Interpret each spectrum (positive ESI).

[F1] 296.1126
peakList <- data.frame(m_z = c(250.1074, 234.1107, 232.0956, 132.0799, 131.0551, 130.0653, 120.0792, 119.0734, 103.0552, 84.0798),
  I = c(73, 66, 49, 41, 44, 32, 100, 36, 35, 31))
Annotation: The ion is C14H18NO6+. (p = 1.00). It comes off at 1.3 min.
Annotated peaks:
- 250.1074 C13H16NO4+
- 232.0956 C13H14NO3+
- 132.0799 C9H10N+
- 130.0653 C9H8N+
- 119.0734 C8H9N+•
- 103.0552 C8H7+

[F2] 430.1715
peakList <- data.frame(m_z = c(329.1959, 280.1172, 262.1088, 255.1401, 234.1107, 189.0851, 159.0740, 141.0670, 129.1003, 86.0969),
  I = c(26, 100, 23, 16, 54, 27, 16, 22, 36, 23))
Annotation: The ion is C19H28NO10+. A better scan would help confirm this. It comes off at 1.2 min.

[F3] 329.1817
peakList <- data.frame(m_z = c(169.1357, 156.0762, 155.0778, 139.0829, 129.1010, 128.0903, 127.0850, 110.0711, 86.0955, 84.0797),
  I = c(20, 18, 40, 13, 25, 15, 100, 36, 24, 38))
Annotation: The ion is C14H25N4O5+. A better scan would help confirm this. It comes off at 1.0 min.

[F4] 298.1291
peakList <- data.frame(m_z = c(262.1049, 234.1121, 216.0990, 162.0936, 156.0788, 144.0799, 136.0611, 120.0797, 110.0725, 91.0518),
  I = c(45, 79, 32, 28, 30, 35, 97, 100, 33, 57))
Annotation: The ion is C14H20NO6+. A better scan would help confirm this. It comes off at 1.2 min.

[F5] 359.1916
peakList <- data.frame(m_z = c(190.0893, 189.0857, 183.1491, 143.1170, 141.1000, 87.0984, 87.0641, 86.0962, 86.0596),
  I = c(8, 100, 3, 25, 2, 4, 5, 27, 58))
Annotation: Likely formula C15H26N4O6 ([M+H]+, ion C15H27N4O6+). (p = 0.97). It comes off at 1.3 min.
Ranked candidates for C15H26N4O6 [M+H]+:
- CC(C)CC(NC(=O)CN)C(=O)N1CC(O)CC1C(=O)NCC(=O)O (in silico), p=0.10
- CCC(C)C(NC(=O)CN)C(=O)N1CC(O)CC1C(=O)NCC(=O)O (in silico), p=0.04
- not listed, p=0.86
Annotated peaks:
- 143.1170 C7H15N2O+
- 86.0962 C5H12N+
- 86.0596 C4H8NO+

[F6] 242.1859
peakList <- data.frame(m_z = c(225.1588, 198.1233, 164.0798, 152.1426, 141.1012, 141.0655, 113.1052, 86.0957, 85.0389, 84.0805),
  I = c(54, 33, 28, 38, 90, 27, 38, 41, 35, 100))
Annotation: Ion formula probably C12H24N3O2+. (p = 0.54). It comes off at 1.2 min.
Annotated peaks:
- 225.1588 C12H21N2O2+
- 198.1233 C9H16N3O2+
- 152.1426 C10H18N+
- 141.0655 C6H9N2O2+
- 86.0957 C5H12N+
- 85.0389 C3H5N2O+
- 84.0805 C5H10N+

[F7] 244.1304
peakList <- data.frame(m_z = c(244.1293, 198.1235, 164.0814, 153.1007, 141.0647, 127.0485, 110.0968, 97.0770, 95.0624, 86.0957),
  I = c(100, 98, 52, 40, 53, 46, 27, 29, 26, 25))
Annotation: The ion is C10H18N3O4+. A better scan would help confirm this. It comes off at 1.2 min.

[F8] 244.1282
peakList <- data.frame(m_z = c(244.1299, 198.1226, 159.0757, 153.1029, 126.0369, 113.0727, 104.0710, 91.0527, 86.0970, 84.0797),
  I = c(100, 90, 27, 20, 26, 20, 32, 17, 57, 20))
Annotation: Likely formula C10H17N3O4 ([M+H]+, ion C10H18N3O4+). A better scan would help confirm this. (p = 0.74). It comes off at 1.1 min.
Annotated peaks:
- 244.1299 C10H18N3O4+ precursor
- 198.1226 C9H16N3O2+
- 159.0757 C6H11N2O3+
- 153.1029 C8H13N2O+
- 104.0710 C4H10NO2+
- 86.0970 C5H12N+

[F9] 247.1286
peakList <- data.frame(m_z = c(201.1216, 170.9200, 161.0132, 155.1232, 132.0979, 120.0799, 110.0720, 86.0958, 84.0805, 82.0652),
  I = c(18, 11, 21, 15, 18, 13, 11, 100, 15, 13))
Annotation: Ion formula probably C10H19N2O5+. (p = 0.56). It comes off at 1.5 min.
Annotated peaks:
- 120.0799 C8H10N+
- 86.0958 C5H12N+
- 84.0805 C5H10N+
- 82.0652 C5H8N+

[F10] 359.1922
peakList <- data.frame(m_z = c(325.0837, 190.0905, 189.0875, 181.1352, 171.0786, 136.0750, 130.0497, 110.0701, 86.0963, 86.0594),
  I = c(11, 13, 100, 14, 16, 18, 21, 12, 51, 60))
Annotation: Likely formula C15H26N4O6 ([M+H]+, ion C15H27N4O6+). Likely class: Carboxylic acids and derivatives. A better scan would help confirm this. (p = 0.92). It comes off at 1.2 min.
Ranked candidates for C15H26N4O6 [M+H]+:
- CC(C)CC(NC(=O)CN)C(=O)N1CC(O)CC1C(=O)NCC(=O)O (in silico), p=0.09
- CCC(C)C(NC(=O)CN)C(=O)N1CC(O)CC1C(=O)NCC(=O)O (in silico), p=0.04
- not listed, p=0.87
Annotated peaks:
- 189.0875 C7H13N2O4+
- 171.0786 C10H9N3+•
- 136.0750 C8H10NO+
- 130.0497 C5H8NO3+
- 86.0963 C5H12N+
- 86.0594 C4H8NO+

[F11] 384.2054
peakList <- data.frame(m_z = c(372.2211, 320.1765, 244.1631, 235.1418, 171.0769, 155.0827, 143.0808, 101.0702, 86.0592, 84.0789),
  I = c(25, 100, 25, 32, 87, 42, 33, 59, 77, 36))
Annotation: Low-mass fragments fit 143.0808 C6H11N2O2+, 101.0702 C4H9N2O+, 86.0592 C4H8NO+. Formula: undetermined. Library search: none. It comes off at 1.0 min.

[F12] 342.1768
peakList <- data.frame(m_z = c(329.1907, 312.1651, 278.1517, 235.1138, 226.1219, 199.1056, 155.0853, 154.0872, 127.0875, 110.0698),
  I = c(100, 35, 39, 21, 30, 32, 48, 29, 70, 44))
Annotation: Precursor loses CH2O to 312.1651. Low-mass fragments fit 155.0853 C12H11+, 127.0875 C6H11N2O+. Formula: undetermined. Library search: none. It comes off at 1.0 min.

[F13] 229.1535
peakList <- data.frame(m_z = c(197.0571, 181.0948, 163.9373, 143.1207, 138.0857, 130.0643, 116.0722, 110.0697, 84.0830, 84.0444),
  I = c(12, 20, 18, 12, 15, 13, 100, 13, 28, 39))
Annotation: The ion is C11H21N2O3+. A better scan would help confirm this. Some main peaks are unassigned, so the spectrum may be mixed. It comes off at 1.3 min.

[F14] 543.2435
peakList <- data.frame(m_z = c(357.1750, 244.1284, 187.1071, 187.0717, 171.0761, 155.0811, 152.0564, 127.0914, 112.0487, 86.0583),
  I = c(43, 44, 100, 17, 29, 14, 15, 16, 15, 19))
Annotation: Likely formula C22H34N6O10 ([M+H]+, ion C22H35N6O10+). A better scan would help confirm this. (p = 0.87). It comes off at 1.0 min.
Annotated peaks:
- 244.1284 C10H18N3O4+
- 187.1071 C8H15N2O3+
- 171.0761 C7H11N2O3+
- 155.0811 C7H11N2O2+
- 152.0564 C5H6N5O+

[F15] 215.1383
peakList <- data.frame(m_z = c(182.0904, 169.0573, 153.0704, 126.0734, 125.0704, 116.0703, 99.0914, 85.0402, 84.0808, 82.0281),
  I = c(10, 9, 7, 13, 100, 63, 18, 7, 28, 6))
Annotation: Ion formula probably C10H19N2O3+. (p = 0.54). It comes off at 1.0 min.
Annotated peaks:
- 125.0704 C6H9N2O+
- 116.0703 C5H10NO2+
- 99.0914 C5H11N2+
- 85.0402 C3H5N2O+
- 84.0808 C5H10N+
- 82.0281 C4H4NO+

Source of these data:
Species: Propionibacterium humerusii
MS platform: maXis
Method: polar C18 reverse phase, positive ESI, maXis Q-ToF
Extract: methanol
Medium: fecal culture medium with bile salts
Time: 72 h anaerobic incubation
Material: bacterial culture
Strain: Propionibacterium acnes HL037PA2
Study: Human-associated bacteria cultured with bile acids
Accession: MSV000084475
